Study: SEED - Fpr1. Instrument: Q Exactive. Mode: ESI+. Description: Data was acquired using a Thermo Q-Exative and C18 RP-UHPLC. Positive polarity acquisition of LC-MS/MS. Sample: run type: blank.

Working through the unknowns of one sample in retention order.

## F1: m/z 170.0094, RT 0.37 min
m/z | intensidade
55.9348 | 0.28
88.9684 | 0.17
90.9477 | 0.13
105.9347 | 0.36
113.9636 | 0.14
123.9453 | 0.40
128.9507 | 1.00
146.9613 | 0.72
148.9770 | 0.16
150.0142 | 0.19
Reads as inorganic or metal-containing ion.

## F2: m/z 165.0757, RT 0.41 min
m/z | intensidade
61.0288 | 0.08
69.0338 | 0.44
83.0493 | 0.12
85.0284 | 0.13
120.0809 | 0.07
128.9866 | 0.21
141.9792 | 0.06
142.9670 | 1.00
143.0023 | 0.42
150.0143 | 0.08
C6H13O5+; most likely C6H12O5 as [M+H]+. No structure assigned. Much of the strong signal is not assigned to this ion.

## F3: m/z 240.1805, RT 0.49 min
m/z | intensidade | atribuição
84.9596 | 0.08 | 
89.0599 | 0.72 | C4H9O2+ (C6H17NO3 lost)
95.0855 | 0.06 | C7H11+ (C3H15NO5 lost)
133.0859 | 0.38 | 
136.9048 | 0.08 | 
151.0962 | 0.06 | C6H15O4+ (C4H11NO lost)
194.9438 | 0.10 | 
195.1226 | 1.00 | C8H19O5+ (C2H7N lost)
216.9149 | 0.08 | 
217.9587 | 0.08 | 
C10H26NO5+; most likely C10H22O5 as [M+NH4]+. No structure assigned. Likely class: Organooxygen compounds.
Chance of each structure for C10H22O5 [M+NH4]+: 3,6,9,12-Tetraoxatetradecan-1-ol, CCOCCOCCOCCOCCO (48%); not listed (52%)

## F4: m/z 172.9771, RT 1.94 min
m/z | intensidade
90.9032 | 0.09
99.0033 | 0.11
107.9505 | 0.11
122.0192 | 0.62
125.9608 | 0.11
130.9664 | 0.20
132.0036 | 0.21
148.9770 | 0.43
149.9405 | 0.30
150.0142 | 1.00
Reads as inorganic or metal-containing ion.

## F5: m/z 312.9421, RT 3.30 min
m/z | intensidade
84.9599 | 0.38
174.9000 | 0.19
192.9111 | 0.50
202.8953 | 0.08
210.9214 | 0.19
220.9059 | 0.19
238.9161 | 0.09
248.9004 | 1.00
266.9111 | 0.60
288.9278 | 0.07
Reads as inorganic or metal-containing ion.

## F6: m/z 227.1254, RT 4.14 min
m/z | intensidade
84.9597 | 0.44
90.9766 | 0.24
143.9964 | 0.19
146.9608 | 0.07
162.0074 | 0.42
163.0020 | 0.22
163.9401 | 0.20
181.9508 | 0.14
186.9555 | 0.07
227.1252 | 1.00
Ion formula probably C10H20NaO4+. The call may need more than this one scan. Much of the strong signal is not assigned to this ion.

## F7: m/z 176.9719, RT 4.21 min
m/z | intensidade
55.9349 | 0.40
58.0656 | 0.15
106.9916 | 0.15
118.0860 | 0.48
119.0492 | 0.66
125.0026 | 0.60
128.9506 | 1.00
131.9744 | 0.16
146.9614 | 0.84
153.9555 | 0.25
Likely iron adduct ion: FeC3H7NO4+.

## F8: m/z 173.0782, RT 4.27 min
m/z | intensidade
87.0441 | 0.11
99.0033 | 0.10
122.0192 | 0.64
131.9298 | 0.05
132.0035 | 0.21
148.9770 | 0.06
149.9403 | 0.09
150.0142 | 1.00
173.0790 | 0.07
Ion formula probably C6H14NaO4+. The call may need more than this one scan. Much of the strong signal is not assigned to this ion.

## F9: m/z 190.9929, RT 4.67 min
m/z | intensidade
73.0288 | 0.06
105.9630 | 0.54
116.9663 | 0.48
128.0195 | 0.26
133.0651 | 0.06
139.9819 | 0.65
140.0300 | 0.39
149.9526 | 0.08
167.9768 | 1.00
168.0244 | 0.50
Reads as inorganic or metal-containing ion.

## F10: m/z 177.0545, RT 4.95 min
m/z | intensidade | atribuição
58.0655 | 0.18 | 
91.0542 | 0.08 | C7H7+ (C3H2O3 lost)
118.0863 | 0.11 | 
119.0492 | 0.41 | C8H7O+ (C2H2O2 lost)
125.0026 | 0.05 | 
128.9507 | 0.14 | 
146.9612 | 0.09 | 
149.0234 | 1.00 | C8H5O3+ (C2H4 lost)
Ion formula probably C10H9O3+. The call may need more than this one scan.
Chance of each structure for C10H10O4 [M+H-H2O]+: Monoethyl phthalate, CCOC(=O)c1ccccc1C(=O)O (21%); not listed (79%)

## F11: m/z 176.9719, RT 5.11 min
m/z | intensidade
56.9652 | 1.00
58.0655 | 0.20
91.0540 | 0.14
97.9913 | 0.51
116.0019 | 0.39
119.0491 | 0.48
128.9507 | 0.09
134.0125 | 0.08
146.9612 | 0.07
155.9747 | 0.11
Not annotated.

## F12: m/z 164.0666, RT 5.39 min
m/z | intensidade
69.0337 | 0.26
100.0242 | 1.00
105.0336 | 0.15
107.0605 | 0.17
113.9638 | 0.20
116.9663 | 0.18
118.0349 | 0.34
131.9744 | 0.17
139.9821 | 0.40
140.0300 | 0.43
Unknown.

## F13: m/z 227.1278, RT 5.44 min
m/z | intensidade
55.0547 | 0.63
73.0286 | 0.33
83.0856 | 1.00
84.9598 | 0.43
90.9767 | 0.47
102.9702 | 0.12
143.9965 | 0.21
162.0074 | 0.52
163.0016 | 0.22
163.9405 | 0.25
Tentatively 1,6-Bis(acryloyloxy)hexane, C=CC(=O)OCCCCCCOC(=O)C=C or a related isomer (C12H18O4, [M+H]+). Much of the strong signal is not assigned to this ion.

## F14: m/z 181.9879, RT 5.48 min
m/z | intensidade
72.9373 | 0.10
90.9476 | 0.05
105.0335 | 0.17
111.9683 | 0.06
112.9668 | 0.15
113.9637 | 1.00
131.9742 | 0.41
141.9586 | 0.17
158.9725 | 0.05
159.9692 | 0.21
Reads as inorganic or metal-containing ion.

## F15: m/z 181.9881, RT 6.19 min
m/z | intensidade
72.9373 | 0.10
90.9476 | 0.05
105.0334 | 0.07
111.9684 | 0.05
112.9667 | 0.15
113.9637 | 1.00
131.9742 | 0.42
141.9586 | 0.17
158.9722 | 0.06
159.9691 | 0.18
Reads as inorganic or metal-containing ion.
